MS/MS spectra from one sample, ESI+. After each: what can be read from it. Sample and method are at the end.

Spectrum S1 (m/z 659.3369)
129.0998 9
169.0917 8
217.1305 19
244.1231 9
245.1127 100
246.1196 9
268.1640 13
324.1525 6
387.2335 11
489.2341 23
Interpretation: Best ion formula, uncertain: C32H47N6O9+. Eluted at 3.4 min.
Ranked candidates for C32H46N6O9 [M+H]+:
  CC(NC(=O)C(N)C(C)C)C(=O)N1CCCC1C(=O)NC(Cc1ccccc1)C(=O)N1CCCC1C(=O)NC(CCC(=O)O)C(=O)O: 0.40
  not listed: 0.60
Peaks:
  217.1305 = C13H17N2O+
  244.1231 = C5H18N5O6+
  245.1127 = C11H13N6O+
  268.1640 = C13H22N3O3+
  324.1525 = C15H22N3O5+
  489.2341 = C29H33N2O5+

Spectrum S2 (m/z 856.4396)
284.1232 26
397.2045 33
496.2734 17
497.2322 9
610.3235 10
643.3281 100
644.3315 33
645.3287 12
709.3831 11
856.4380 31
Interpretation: Likely formula C37H61N9O14 ([M+H]+, ion C37H62N9O14+). Likely class: Carboxylic acids and derivatives. Eluted at 3.3 min.
Ranked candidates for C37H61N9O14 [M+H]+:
  CCC(C)C(NC(=O)C(CCC(=O)O)NC(=O)CNC(=O)C1CCCN1C(=O)C(NC(=O)C(N)CC(N)=O)C(C)C)C(=O)NC(C(=O)NC(CCC(=O)O)C(=O)O)C(C)C (in silico): 0.07
  CC(C)CC(NC(=O)C(CCC(=O)O)NC(=O)CNC(=O)C1CCCN1C(=O)C(NC(=O)C(N)CC(N)=O)C(C)C)C(=O)NC(C(=O)NC(CCC(=O)O)C(=O)O)C(C)C (in silico): 0.04
  not listed: 0.89

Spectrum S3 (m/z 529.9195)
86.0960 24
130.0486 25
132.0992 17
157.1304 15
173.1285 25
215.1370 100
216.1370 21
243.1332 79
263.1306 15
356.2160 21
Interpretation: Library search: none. No confident formula. Small ions: 130.0486 C5H8NO3+, 86.0960 C5H12N+. Possible markers: 86.0960 (leucine or isoleucine immonium). Eluted at 3.5 min.

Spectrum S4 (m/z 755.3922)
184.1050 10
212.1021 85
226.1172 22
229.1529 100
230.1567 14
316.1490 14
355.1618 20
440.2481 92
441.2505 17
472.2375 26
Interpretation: Likely formula C33H54N8O12 ([M+H]+, ion C33H55N8O12+). Eluted at 3.6 min.
Peaks:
  226.1172 = C10H16N3O3+
  229.1529 = C11H21N2O3+

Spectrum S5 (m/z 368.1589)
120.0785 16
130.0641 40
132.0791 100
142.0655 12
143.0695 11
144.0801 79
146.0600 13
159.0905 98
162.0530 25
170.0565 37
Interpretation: Likely Tryptophyltyrosine, NC(Cc1c[nH]c2ccccc12)C(=O)NC(Cc1ccc(O)cc1)C(=O)O or a close isomer (C20H21N3O4, [M+H]+). Likely class: Carboxylic acids and derivatives. Eluted at 3.3 min.
Ranked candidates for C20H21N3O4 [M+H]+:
  Tryptophyltyrosine, NC(Cc1c[nH]c2ccccc12)C(=O)NC(Cc1ccc(O)cc1)C(=O)O: 0.74
  not listed: 0.26
Peaks:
  120.0785 = C8H10N+
  130.0641 = C9H8N+
  132.0791 = C9H10N+
  143.0695 = C7H11O3+
  144.0801 = C10H10N+
  159.0905 = C10H11N2+
  162.0530 = C9H8NO2+
  170.0565 = C8H10O4+•

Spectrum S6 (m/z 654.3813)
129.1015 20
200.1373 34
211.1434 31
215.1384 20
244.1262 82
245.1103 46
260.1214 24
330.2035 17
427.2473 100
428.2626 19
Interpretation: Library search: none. No confident formula. Small ions: 129.1015 C6H13N2O+. Eluted at 3.5 min.

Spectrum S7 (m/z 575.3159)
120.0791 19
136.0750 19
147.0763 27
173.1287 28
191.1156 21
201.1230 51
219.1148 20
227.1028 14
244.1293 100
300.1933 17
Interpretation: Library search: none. No confident formula. Small ions: 136.0750 C8H10NO+, 120.0791 C8H10N+. Possible markers: 136.0750 (tyrosine immonium), 120.0791 (phenylalanine immonium). Eluted at 3.6 min.

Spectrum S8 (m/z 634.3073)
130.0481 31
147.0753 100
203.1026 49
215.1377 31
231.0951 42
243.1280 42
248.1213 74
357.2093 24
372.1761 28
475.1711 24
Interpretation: Best ion formula, uncertain: C27H46N5O12+. What was isolated is the M+2 isotope of that ion. Eluted at 3.4 min.

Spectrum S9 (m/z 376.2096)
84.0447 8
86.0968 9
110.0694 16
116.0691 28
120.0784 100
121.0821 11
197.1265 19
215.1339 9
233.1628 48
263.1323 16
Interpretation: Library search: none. No confident formula. Small ions: 116.0691 C5H10NO2+, 84.0447 C4H6NO+. Eluted at 3.4 min.

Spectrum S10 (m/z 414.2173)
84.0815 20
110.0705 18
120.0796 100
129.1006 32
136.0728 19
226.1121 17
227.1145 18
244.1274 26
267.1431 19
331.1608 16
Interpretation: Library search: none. No confident formula. Small ions: 120.0796 C8H10N+. Possible markers: 120.0796 (phenylalanine immonium). Eluted at 3.4 min.

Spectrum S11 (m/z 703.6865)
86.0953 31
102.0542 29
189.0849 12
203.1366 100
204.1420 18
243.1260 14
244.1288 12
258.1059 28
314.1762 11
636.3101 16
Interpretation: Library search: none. No confident formula. Small ions: 102.0542 C4H8NO2+, 86.0953 C5H12N+. Possible markers: 86.0953 (leucine or isoleucine immonium). Eluted at 3.3 min.

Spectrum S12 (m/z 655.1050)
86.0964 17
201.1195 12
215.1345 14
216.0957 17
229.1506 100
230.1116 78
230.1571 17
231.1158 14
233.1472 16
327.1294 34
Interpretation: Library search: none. No confident formula. Small ions: 86.0964 C5H12N+. Possible markers: 86.0964 (leucine or isoleucine immonium). Eluted at 3.9 min.

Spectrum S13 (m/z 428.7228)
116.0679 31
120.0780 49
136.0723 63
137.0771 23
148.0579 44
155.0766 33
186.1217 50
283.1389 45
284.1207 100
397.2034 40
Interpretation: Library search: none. No confident formula. Eluted at 3.4 min.

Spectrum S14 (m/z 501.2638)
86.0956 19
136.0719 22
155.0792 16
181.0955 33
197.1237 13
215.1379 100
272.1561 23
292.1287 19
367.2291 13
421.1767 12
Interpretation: Best ion formula, uncertain: C21H37N6O8+. The call may need more than this one scan. Eluted at 3.8 min.
Peaks:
  86.0956 = C5H12N+
  155.0792 = C7H11N2O2+
  181.0955 = C9H13N2O2+
  197.1237 = C5H17N4O4+
  215.1379 = C10H19N2O3+
  421.1767 = C18H25N6O6+ loss of C3H12O2

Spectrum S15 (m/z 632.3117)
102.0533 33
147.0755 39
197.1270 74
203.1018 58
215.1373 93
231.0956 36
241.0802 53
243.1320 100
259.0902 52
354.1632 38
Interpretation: Likely formula C27H45N5O12 ([M+H]+, ion C27H46N5O12+). A better scan would help confirm this. Eluted at 3.5 min.
Peaks:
  102.0533 = C4H8NO2+
  147.0755 = C5H11N2O3+
  197.1270 = C10H17N2O2+
  203.1018 = C8H15N2O4+
  215.1373 = C10H19N2O3+
  231.0956 = C9H15N2O5+
  241.0802 = C10H13N2O5+
  243.1320 = C11H19N2O4+
  259.0902 = C10H15N2O6+
  354.1632 = C16H24N3O6+

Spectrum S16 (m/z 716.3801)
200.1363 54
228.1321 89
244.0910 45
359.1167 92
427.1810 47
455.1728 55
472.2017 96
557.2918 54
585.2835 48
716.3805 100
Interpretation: Likely formula C31H53N7O12 ([M+H]+, ion C31H54N7O12+). Eluted at 3.7 min.
Peaks:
  228.1321 = C10H18N3O3+
  427.1810 = C18H27N4O8+
  455.1728 = C19H27N4O9+
  472.2017 = C19H30N5O9+
  716.3805 = C31H54N7O12+ (precursor)

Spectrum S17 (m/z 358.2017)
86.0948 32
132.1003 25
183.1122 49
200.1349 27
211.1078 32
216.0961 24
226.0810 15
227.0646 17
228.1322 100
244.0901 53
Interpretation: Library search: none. No confident formula. Small ions: 86.0948 C5H12N+. Possible markers: 86.0948 (leucine or isoleucine immonium). Eluted at 3.7 min.

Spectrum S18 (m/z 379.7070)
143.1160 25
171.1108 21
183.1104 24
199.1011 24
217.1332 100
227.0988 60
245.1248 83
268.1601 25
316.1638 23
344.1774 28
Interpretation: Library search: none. No confident formula. Eluted at 3.9 min.

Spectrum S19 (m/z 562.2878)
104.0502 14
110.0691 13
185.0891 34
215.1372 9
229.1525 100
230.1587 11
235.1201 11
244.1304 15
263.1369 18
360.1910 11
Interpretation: Likely formula C24H43N5O8S ([M+H]+, ion C24H44N5O8S+). A better scan would help confirm this. Eluted at 3.5 min.
Peaks:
  110.0691 = C5H8N3+
  215.1372 = C10H19N2O3+
  229.1525 = C11H21N2O3+
  244.1304 = C15H18NO2+
  263.1369 = C14H19N2O3+
  360.1910 = C16H30N3O4S+

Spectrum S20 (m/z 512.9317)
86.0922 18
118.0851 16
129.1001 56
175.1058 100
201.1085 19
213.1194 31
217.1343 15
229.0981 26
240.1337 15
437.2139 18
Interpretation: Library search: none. No confident formula. Small ions: 118.0851 C5H12NO2+. Eluted at 3.4 min.

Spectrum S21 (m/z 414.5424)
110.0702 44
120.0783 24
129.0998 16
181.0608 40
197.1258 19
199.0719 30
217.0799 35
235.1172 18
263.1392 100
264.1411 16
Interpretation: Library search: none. No confident formula. Eluted at 3.6 min.

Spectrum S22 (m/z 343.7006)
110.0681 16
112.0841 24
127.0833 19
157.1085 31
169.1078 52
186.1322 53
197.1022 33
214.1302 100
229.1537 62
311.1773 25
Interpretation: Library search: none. No confident formula. Eluted at 3.7 min.

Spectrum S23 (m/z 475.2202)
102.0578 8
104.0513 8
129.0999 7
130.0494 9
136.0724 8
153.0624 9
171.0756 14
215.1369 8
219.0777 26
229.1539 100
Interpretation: Likely formula C20H34N4O7S ([M+H]+, ion C20H35N4O7S+). A better scan would help confirm this. Eluted at 3.4 min.
Ranked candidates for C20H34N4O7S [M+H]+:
  CCC(C)C(NC(=O)C1CCCN1C(=O)C(CCSC)NC(=O)C(N)CC(=O)O)C(=O)O (in silico): 0.08
  CSCCC(NC(=O)C(N)CC(=O)O)C(=O)N1CCCC1C(=O)NC(CC(C)C)C(=O)O (in silico): 0.03
  not listed: 0.89
Peaks:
  104.0513 = C4H10NS+
  129.0999 = C6H13N2O+
  130.0494 = C5H8NO3+
  171.0756 = C7H11N2O3+
  215.1369 = C10H19N2O3+
  229.1539 = C11H21N2O3+

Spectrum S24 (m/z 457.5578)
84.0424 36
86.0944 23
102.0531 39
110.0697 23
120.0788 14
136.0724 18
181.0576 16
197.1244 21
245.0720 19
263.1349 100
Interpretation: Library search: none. No confident formula. Small ions: 102.0531 C4H8NO2+, 86.0944 C5H12N+. Possible markers: 86.0944 (leucine or isoleucine immonium). Eluted at 3.6 min.

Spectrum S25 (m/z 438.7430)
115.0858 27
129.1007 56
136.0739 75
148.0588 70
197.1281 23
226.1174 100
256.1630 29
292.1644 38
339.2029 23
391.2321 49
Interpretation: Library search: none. No confident formula. Small ions: 115.0858 C5H11N2O+. Eluted at 3.4 min.

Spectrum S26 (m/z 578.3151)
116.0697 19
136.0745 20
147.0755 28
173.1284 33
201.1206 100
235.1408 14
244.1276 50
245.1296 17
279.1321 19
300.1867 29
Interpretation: Likely formula C28H43N5O8 ([M+H]+, ion C28H44N5O8+). Eluted at 3.6 min.
Peaks:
  116.0697 = C5H10NO2+
  136.0745 = C8H10NO+
  147.0755 = C5H11N2O3+
  201.1206 = C9H17N2O3+
  235.1408 = C13H19N2O2+
  244.1276 = C10H18N3O4+
  279.1321 = C14H19N2O4+

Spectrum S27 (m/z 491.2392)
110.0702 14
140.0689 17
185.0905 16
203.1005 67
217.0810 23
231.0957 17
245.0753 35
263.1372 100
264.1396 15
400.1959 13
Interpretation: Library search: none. No confident formula. Eluted at 3.6 min.

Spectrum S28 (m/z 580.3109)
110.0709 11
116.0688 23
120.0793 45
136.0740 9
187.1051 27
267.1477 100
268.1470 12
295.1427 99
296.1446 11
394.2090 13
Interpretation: Likely CC(NC(=O)C(NC(=O)C(Cc1ccccc1)NC(=O)C(N)Cc1ccccc1)C(C)C)C(=O)N1CCCC1C(=O)O or a close isomer (C31H41N5O6, [M+H]+). Likely class: Polypeptides. Eluted at 3.9 min.
Ranked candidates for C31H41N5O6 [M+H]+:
  CC(NC(=O)C(NC(=O)C(Cc1ccccc1)NC(=O)C(N)Cc1ccccc1)C(C)C)C(=O)N1CCCC1C(=O)O: 0.76
  not listed: 0.24
Peaks:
  110.0709 = C5H8N3+
  116.0688 = C5H10NO2+
  120.0793 = C8H10N+
  136.0740 = C8H10NO+
  187.1051 = C8H15N2O3+
  267.1477 = C17H19N2O+
  268.1470 = C9H22N3O6+
  295.1427 = C18H19N2O2+
  394.2090 = C23H28N3O3+

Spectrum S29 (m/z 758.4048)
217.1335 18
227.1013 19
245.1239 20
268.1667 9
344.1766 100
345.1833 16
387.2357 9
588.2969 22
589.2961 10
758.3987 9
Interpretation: Likely formula C37H55N7O10 ([M+H]+, ion C37H56N7O10+). Likely class: Carboxylic acids and derivatives. Eluted at 3.9 min.
Ranked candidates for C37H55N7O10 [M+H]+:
  CC(NC(=O)C(N)C(C)C)C(=O)N1CCCC1C(=O)NC(Cc1ccccc1)C(=O)N1CCCC1C(=O)NC(CCC(=O)O)C(=O)NC(C(=O)O)C(C)C (in silico): 0.22
  not listed: 0.78
Peaks:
  268.1667 = C18H22NO+
  758.3987 = C37H56N7O10+ (precursor)

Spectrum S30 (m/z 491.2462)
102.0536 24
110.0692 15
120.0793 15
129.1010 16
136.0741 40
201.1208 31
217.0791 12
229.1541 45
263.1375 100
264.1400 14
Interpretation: Likely formula C24H34N4O7 ([M+H]+, ion C24H35N4O7+). Eluted at 3.5 min.
Ranked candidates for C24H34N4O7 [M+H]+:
  CC(C)C(NC(=O)C(N)CCC(=O)O)C(=O)N1CCCC1C(=O)NC(Cc1ccccc1)C(=O)O (in silico): 0.11
  CCC(C)C(NC(=O)C(N)CC(=O)O)C(=O)N1CCCC1C(=O)NC(Cc1ccccc1)C(=O)O: 0.10
  not listed: 0.79
Peaks:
  102.0536 = C4H8NO2+
  110.0692 = C5H8N3+
  120.0793 = C8H10N+
  129.1010 = C6H13N2O+
  136.0741 = C8H10NO+
  201.1208 = C9H17N2O3+
  217.0791 = C8H13N2O5+
  229.1541 = C11H21N2O3+
  263.1375 = C14H19N2O3+

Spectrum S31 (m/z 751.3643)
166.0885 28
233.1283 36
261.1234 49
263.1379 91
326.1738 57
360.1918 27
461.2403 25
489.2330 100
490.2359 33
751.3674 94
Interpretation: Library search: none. No confident formula. Eluted at 3.8 min.

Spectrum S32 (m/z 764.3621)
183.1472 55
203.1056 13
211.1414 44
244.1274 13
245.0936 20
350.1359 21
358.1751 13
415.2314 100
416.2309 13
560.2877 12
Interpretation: Best ion formula, uncertain: C35H54N7O10S+. Eluted at 3.8 min.
Ranked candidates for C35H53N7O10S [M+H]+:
  CC(C)CC(NC(=O)C1CCCN1C(=O)C(CCS(C)=O)NC(=O)C(NC(=O)C(N)C(C)O)C(C)O)C(=O)NC(Cc1c[nH]c2ccccc12)C(=O)O (in silico): 0.11
  CCC(C)C(NC(=O)C1CCCN1C(=O)C(CCS(C)=O)NC(=O)C(NC(=O)C(N)C(C)O)C(C)O)C(=O)NC(Cc1c[nH]c2ccccc12)C(=O)O (in silico): 0.04
  not listed: 0.85
Peaks:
  183.1472 = C10H19N2O+
  211.1414 = C11H19N2O2+

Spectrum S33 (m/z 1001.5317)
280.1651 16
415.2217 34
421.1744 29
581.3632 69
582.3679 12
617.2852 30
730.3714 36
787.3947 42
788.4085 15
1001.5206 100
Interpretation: Likely formula C47H72N10O14 ([M+H]+, ion C47H73N10O14+). A better scan would help confirm this. Eluted at 3.8 min.
Ranked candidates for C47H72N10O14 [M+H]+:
  CC(C)CC(NC(=O)C(NC(=O)C1CCCN1C(=O)C(CCC(=O)O)NC(=O)C(CCC(N)=O)NC(=O)C(N)Cc1ccc(O)cc1)C(C)C)C(=O)NCC(=O)N1CCCC1C(=O)NC(C(=O)O)C(C)C: 0.31
  not listed: 0.69

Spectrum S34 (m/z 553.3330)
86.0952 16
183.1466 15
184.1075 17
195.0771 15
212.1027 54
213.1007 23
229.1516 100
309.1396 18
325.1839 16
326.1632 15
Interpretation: Best ion formula, uncertain: C26H45N6O7+. The call may need more than this one scan. Eluted at 3.4 min.
Ranked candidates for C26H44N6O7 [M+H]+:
  CC(C)CC(N)C(=O)N1CCCC1C(=O)NC(C(=O)N1CCCC1C(=O)NC(CCC(N)=O)C(=O)O)C(C)C: 0.26
  CCC(C)C(N)C(=O)N1CCCC1C(=O)NC(C(=O)N1CCCC1C(=O)NC(CCC(N)=O)C(=O)O)C(C)C (in silico): 0.03
  not listed: 0.71
Peaks:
  86.0952 = C5H12N+
  183.1466 = C10H19N2O+
  213.1007 = C13H13N2O+
  229.1516 = C11H21N2O3+
  325.1839 = C15H25N4O4+
  326.1632 = C10H24N5O7+

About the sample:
Source: Mus musculus
Mass spectrometer: maXis
Preparation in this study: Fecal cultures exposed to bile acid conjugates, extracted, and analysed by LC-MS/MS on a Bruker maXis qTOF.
This injection: material: fecal culture; dose: 50 uM; treatment: Ile-conjugated bile acid; method: LC-MS maXis
Data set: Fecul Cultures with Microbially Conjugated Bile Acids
